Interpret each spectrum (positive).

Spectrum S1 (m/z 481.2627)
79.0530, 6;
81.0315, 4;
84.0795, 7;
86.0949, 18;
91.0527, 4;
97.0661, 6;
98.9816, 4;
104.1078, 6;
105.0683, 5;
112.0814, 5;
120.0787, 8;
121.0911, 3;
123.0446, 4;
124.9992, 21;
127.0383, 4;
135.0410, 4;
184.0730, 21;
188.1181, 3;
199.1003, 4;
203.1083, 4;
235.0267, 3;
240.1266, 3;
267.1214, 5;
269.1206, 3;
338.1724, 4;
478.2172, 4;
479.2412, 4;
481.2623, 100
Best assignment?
Low-mass fragments fit 104.1078 C5H14NO+, 86.0949 C5H12N+, 84.0795 C5H10N+. Commonly read as 104.1078 (choline), 84.0795 (lysine or pipecolate immonium), though other structures fit. No confident formula. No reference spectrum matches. Retention time: 2.3 min.

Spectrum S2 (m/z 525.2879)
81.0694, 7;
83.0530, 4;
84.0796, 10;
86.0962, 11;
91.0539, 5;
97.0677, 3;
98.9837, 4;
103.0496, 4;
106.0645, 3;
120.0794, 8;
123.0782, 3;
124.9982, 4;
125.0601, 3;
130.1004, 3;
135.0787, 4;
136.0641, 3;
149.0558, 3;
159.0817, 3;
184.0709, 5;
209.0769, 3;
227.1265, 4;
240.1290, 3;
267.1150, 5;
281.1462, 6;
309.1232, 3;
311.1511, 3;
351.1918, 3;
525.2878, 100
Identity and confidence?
Low-mass fragments fit 86.0962 C5H12N+, 84.0796 C5H10N+. Commonly read as 84.0796 (lysine or pipecolate immonium), though other structures fit. No confident formula. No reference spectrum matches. Retention time: 2.3 min.

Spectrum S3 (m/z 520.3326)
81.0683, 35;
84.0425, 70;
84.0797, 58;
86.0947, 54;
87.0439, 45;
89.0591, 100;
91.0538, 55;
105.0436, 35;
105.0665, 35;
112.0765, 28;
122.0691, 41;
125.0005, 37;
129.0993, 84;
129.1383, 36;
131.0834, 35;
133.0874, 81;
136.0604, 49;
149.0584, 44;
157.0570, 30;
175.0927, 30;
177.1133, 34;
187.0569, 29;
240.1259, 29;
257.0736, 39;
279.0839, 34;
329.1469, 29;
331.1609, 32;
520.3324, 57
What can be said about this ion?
Best ion formula, uncertain: C22H50NO12+. (p = 0.58). Retention time: 2.3 min.
Assigned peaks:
  520.3324 C22H50NO12+ (precursor)
  331.1609 C12H27O10+
  187.0569 C8H11O5+
  149.0584 C9H9O2+
  131.0834 C10H11+
  91.0538 C7H7+
  89.0591 C4H9O2+
  87.0439 C4H7O2+
  81.0683 C6H9+

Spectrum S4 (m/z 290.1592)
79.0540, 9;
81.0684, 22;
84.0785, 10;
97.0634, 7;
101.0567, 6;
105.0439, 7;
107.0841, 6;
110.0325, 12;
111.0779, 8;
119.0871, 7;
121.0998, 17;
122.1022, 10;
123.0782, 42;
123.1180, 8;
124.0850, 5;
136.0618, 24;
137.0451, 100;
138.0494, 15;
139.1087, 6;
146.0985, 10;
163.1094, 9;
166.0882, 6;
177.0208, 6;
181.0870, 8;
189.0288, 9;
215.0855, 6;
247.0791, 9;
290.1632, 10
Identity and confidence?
Best ion formula, uncertain: C13H24NO6+. This scan alone may not settle the call. (p = 0.78). Retention time: 2.3 min.
Assigned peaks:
  163.1094 C11H15O+
  137.0451 C4H9O5+
  123.0782 C8H11O+
  121.0998 C9H13+
  107.0841 C8H11+
  97.0634 C6H9O+
  81.0684 C6H9+
  79.0540 C6H7+

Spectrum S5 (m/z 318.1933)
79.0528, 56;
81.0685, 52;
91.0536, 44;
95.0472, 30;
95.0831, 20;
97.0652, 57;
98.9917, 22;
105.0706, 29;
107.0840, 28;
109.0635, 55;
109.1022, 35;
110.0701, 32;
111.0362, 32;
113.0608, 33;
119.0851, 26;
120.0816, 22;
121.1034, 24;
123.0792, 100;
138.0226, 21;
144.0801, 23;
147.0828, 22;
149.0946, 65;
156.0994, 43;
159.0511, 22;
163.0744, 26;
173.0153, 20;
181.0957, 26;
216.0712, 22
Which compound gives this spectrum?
Best ion formula, uncertain: C15H28NO6+. This spectrum alone may not be enough to confirm it. (p = 0.54). Retention time: 2.4 min.
Assigned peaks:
  163.0744 C10H11O2+
  156.0994 C8H14NO2+
  149.0946 C10H13O+
  123.0792 C8H11O+
  119.0851 C9H11+
  109.1022 C8H13+
  109.0635 C7H9O+
  107.0840 C8H11+
  105.0706 C8H9+
  97.0652 C6H9O+
  95.0472 C6H7O+
  91.0536 C7H7+
  81.0685 C6H9+
  79.0528 C6H7+

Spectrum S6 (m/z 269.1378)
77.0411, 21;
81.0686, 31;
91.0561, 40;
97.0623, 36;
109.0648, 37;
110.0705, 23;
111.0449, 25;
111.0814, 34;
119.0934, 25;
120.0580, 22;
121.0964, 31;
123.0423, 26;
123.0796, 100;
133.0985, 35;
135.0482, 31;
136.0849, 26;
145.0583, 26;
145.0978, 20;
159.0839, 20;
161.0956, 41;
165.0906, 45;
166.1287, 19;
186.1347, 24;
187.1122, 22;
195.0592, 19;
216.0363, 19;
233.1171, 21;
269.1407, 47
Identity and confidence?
Best ion formula, uncertain: C14H21O5+. This scan alone may not settle the call. Retention time: 2.4 min.

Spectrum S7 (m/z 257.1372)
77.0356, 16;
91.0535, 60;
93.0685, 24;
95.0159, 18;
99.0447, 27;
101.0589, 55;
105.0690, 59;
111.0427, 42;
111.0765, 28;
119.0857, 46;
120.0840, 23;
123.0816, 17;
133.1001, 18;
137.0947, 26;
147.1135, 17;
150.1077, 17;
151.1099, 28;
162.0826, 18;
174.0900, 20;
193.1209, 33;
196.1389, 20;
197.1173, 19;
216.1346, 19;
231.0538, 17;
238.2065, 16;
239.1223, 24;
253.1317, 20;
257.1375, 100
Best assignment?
Best ion formula, uncertain: C13H21O5+. (p = 0.82). Retention time: 2.4 min.
Ranked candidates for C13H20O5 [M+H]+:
  Negombatoperoxide b, CC(=O)C=CCC1(C)CCC(C(C)C(=O)O)OO1 (0.04)
  CCOC(=O)C1CC(=O)OC12CCOC(C)(C)C2 (0.04)
  dimethyl 9-hydroxybicyclo[3.3.1]nonane-1,5-dicarboxylate, COC(=O)C12CCCC(C(=O)OC)(CCC1)C2O (0.04)
  none of these (0.88)
Assigned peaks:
  257.1375 C13H21O5+ (precursor)
  197.1173 C11H17O3+
  193.1209 C12H17O2+
  151.1099 C10H15O+
  137.0947 C9H13O+
  133.1001 C10H13+
  119.0857 C9H11+
  111.0427 C6H7O2+
  105.0690 C8H9+
  101.0589 C5H9O2+
  99.0447 C5H7O2+
  93.0685 C7H9+
  91.0535 C7H7+

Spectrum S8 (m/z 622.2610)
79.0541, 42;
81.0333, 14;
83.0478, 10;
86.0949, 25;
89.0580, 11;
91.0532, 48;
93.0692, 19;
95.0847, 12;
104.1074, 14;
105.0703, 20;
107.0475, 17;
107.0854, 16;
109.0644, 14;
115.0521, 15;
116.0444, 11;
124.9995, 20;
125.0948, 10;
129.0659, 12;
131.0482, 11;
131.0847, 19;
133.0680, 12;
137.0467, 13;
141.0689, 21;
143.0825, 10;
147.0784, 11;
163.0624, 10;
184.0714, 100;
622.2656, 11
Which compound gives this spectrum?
Low-mass fragments fit 107.0854 C8H11+, 104.1074 C5H14NO+, 89.0580 C4H9O2+, 86.0949 C5H12N+, 79.0541 C6H7+. No confident formula. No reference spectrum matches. Retention time: 2.4 min.

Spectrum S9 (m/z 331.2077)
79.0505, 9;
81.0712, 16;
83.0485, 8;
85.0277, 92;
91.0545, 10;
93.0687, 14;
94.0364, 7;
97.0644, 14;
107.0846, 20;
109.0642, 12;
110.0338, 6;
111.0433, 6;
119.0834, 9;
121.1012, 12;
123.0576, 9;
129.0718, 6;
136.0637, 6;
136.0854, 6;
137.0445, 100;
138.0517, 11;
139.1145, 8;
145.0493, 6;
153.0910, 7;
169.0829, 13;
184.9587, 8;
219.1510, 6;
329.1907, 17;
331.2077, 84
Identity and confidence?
Best ion formula, uncertain: C13H27N6O4+. This spectrum alone may not be enough to confirm it. (p = 0.56). Retention time: 2.4 min.
Assigned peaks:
  331.2077 C13H27N6O4+ (precursor)
  153.0910 C9H13O2+
  137.0445 C5H5N4O+
  136.0854 C7H10N3+
  121.1012 C9H13+
  119.0834 C9H11+
  111.0433 C6H7O2+
  110.0338 C4H4N3O+
  109.0642 C7H9O+
  107.0846 C8H11+
  97.0644 C6H9O+
  93.0687 C7H9+
  91.0545 C7H7+
  85.0277 C4H5O2+
  83.0485 C5H7O+

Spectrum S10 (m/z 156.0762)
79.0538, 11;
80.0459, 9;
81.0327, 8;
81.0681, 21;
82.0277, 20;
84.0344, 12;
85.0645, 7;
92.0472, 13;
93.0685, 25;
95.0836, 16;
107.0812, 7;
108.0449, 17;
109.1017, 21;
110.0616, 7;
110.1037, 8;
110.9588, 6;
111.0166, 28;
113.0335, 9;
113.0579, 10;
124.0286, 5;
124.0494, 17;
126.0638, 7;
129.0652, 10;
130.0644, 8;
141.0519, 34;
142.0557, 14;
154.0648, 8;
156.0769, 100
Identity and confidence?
Best ion formula, uncertain: C6H10N3O2+. Retention time: 2.5 min.

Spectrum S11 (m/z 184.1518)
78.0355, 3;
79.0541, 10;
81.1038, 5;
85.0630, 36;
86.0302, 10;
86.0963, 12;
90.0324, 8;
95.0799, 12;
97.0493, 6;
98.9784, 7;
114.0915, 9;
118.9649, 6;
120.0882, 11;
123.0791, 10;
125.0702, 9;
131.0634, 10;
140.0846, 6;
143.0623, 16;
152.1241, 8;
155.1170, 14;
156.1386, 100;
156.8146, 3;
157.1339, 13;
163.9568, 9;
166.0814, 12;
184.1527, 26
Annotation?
No confident formula. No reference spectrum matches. Retention time: 2.5 min.

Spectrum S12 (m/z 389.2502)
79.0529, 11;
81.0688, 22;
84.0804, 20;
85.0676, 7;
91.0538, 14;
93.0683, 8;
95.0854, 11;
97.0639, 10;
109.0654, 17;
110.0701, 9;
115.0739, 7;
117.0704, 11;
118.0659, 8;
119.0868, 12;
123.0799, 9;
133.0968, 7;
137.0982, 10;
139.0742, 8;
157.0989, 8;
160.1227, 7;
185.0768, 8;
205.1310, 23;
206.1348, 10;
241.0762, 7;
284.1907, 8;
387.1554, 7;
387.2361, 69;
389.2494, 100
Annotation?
Low-mass fragments fit 95.0854 C7H11+, 84.0804 C5H10N+. Commonly read as 84.0804 (lysine or pipecolate immonium), though other structures fit. No confident formula. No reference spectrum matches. Retention time: 2.5 min.

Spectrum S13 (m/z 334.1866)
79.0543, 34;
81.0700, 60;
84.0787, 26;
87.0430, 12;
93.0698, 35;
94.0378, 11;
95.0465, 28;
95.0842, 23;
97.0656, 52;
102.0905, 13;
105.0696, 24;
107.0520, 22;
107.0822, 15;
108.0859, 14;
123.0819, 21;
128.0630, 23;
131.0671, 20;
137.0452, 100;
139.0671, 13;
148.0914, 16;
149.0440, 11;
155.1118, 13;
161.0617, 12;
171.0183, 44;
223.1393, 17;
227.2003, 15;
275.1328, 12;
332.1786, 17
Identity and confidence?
Low-mass fragments fit 105.0696 C8H9+, 97.0656 C6H9O+, 93.0698 C7H9+, 87.0430 C4H7O2+, 84.0787 C5H10N+, 81.0700 C6H9+, 79.0543 C6H7+. Commonly read as 84.0787 (lysine or pipecolate immonium), though other structures fit. No confident formula. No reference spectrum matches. Retention time: 2.5 min.

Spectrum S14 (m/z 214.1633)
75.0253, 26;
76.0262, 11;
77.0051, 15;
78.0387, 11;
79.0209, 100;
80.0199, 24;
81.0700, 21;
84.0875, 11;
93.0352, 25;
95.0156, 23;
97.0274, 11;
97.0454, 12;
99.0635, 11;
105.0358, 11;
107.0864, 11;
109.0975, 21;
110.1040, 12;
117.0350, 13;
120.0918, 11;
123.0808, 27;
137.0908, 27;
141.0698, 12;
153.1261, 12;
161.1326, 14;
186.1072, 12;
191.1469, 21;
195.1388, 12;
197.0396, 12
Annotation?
Low-mass fragments fit 81.0700 C6H9+. No confident formula. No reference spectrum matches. Retention time: 2.5 min.

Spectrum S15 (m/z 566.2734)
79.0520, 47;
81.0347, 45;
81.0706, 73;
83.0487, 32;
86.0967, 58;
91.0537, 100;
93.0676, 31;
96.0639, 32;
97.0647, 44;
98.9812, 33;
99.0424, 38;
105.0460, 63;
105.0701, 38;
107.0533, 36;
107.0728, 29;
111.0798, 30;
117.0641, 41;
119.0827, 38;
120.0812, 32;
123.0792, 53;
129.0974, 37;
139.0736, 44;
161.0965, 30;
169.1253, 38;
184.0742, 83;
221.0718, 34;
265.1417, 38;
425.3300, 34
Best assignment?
Low-mass fragments fit 86.0967 C5H12N+, 81.0706 C6H9+, 81.0347 C5H5O+. No confident formula. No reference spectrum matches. Retention time: 2.6 min.

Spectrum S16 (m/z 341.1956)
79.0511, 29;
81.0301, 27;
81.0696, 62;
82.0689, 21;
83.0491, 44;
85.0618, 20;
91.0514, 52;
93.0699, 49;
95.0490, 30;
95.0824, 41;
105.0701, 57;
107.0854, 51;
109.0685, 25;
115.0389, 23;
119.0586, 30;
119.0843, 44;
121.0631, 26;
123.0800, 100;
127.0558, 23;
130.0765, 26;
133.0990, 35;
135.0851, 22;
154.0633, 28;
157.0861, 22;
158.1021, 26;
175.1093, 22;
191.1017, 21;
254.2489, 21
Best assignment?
Best ion formula, uncertain: C18H29O6+. (p = 0.57). Retention time: 2.6 min.
Assigned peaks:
  175.1093 C12H15O+
  157.0861 C8H13O3+
  133.0990 C10H13+
  123.0800 C8H11O+
  121.0631 C8H9O+
  119.0843 C9H11+
  115.0389 C5H7O3+
  107.0854 C8H11+
  105.0701 C8H9+
  95.0490 C6H7O+
  93.0699 C7H9+
  83.0491 C5H7O+
  81.0696 C6H9+

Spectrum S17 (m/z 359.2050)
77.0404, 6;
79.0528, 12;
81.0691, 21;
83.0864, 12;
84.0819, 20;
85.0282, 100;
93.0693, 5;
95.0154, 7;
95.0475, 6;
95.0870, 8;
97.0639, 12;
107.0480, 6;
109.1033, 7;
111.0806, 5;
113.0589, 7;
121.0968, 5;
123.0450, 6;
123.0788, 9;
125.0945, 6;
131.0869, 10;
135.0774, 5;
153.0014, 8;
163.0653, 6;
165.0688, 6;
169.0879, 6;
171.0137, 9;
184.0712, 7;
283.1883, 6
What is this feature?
Low-mass fragments fit 85.0282 C4H5O2+, 84.0819 C5H10N+, 83.0864 C6H11+. Commonly read as 84.0819 (lysine or pipecolate immonium), though other structures fit. No confident formula. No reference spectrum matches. Retention time: 2.6 min.

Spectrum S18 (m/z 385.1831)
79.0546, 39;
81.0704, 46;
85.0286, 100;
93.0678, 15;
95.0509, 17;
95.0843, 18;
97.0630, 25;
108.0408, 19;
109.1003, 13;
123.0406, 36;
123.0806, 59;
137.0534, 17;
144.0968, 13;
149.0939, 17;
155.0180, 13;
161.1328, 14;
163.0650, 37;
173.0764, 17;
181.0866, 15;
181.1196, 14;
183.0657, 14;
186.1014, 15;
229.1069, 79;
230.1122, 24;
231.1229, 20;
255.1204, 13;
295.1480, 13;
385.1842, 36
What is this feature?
Low-mass fragments fit 85.0286 C4H5O2+, 81.0704 C6H9+, 79.0546 C6H7+. No confident formula. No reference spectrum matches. Retention time: 2.6 min.

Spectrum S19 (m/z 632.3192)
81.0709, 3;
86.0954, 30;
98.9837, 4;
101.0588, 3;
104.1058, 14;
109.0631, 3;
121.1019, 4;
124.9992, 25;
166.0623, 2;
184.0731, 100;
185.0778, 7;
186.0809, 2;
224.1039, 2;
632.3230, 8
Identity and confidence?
Low-mass fragments fit 104.1058 C5H14NO+, 86.0954 C5H12N+. No confident formula. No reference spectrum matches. Retention time: 2.6 min.

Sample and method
Organism or sample type: Mus musculus
Mass spectrometer: maXis
Preparation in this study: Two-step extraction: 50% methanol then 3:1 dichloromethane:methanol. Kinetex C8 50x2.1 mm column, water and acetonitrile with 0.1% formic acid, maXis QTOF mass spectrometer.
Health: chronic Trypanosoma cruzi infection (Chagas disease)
Material: heart tissue
Study: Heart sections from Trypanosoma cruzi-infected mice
